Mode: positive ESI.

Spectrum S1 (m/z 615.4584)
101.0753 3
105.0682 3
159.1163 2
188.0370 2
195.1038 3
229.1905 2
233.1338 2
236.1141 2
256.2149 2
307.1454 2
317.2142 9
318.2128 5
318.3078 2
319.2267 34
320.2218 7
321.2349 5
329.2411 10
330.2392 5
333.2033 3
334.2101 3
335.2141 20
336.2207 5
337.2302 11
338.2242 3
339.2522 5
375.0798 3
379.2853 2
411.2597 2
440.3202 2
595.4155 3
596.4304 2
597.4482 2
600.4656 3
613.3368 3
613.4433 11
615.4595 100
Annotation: Best ion formula, uncertain: C36H64NaO6+. A better scan would help confirm this. tR 494 s.

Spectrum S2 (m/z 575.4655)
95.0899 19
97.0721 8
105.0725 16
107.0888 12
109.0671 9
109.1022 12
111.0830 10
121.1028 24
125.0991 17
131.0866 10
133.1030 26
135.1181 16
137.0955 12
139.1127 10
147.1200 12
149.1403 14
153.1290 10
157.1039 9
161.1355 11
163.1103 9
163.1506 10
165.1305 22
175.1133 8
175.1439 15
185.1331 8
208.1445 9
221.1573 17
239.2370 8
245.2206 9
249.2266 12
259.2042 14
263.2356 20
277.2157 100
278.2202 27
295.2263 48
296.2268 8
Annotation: Low-mass fragments fit 153.1290 C10H17O+, 149.1403 C5H17N4O+, 135.1181 C10H15+, 131.0866 C10H11+, 121.1028 C9H13+, 109.1022 C8H13+. tR 490 s.

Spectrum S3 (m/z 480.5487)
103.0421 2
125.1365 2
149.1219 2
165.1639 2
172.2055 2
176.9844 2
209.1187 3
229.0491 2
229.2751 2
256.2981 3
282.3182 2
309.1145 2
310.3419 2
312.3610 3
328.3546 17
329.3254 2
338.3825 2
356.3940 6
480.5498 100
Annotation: Best ion formula, uncertain: C33H70N+. A better scan would help confirm this. tR 727 s.

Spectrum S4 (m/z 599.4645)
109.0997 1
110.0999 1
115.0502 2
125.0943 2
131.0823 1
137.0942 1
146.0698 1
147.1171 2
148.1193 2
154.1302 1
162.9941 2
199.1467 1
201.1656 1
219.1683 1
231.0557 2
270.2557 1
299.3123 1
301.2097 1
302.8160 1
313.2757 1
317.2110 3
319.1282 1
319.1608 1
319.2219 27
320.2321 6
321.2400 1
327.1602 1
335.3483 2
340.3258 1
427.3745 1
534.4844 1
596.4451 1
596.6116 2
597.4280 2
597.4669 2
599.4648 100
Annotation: Best ion formula, uncertain: C36H64NaO5+. A better scan would help confirm this. tR 529 s.

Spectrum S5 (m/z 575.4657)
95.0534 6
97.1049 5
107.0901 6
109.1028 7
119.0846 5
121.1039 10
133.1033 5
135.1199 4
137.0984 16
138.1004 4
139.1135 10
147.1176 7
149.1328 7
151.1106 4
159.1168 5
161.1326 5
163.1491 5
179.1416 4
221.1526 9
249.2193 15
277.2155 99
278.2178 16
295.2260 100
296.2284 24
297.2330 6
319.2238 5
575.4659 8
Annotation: Best ion formula, uncertain: C36H63O5+. A better scan would help confirm this. tR 545 s.

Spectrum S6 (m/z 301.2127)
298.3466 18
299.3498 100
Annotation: Ion formula C18H30NaO2+; adduct and structure open. Another ion of the same compound would help confirm this. Some main peaks are unassigned, so the spectrum may be mixed. tR 424 s.

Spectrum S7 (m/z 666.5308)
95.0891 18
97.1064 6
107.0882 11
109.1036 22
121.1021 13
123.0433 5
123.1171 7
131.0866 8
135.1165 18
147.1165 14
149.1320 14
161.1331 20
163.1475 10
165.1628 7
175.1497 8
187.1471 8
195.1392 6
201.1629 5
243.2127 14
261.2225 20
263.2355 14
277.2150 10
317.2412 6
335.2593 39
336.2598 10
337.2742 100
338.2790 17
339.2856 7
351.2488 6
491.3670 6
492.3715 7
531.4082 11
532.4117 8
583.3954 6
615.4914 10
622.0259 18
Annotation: Best ion formula, uncertain: C39H72NO7+. tR 533 s.
Peaks: 121.1021: C9H13+; 123.1171: C9H15+; 131.0866: C10H11+; 135.1165: C10H15+; 147.1165: C11H15+; 161.1331: C12H17+; 175.1497: C13H19+; 195.1392: C12H19O2+; 243.2127: C18H27+; 261.2225: C18H29O+; 335.2593: C21H35O3+; 337.2742: C21H37O3+; 492.3715: C29H50NO5+
Structure candidates for C39H68O7 [M+NH4]+, most likely first: Uvaricin, CCCCCCCCCCC(OC(C)=O)C1CCC(C2CCC(C(O)CCCCCCCCCCCCC3=CC(C)OC3=O)O2)O1: 0.07; something else: 0.93

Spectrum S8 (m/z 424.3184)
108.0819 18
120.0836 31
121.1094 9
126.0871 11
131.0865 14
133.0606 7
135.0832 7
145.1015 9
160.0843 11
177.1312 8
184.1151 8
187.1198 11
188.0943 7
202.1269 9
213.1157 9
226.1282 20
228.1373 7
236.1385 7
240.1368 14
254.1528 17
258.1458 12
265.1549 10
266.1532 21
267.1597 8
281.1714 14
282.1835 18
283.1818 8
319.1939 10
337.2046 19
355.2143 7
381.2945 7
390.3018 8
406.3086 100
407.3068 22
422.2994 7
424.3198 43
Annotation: Best ion formula, uncertain: C28H42NO2+. A better scan would help confirm this. tR 380 s.

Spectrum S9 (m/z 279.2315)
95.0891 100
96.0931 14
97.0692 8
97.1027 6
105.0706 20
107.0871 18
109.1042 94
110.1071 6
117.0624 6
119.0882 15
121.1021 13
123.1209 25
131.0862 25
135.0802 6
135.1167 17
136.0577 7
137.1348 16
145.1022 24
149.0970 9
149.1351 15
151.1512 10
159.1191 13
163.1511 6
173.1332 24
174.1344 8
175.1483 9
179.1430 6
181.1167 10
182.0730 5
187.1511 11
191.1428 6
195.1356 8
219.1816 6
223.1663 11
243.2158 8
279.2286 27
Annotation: Ion formula C18H31O2+; adduct and structure open. A better scan would help confirm this. Some main peaks are unassigned, so the spectrum may be mixed. tR 422 s.

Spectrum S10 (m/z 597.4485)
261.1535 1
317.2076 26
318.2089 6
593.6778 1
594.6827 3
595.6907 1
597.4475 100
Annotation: Best ion formula, uncertain: C36H62NaO5+. tR 545 s.

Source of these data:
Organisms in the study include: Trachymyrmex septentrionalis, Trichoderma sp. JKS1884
Acquired on: maXis
Material: fungus garden
Extract: dichloromethane:methanol 2:1
Time: day 2
Treatment: PBS control
Study: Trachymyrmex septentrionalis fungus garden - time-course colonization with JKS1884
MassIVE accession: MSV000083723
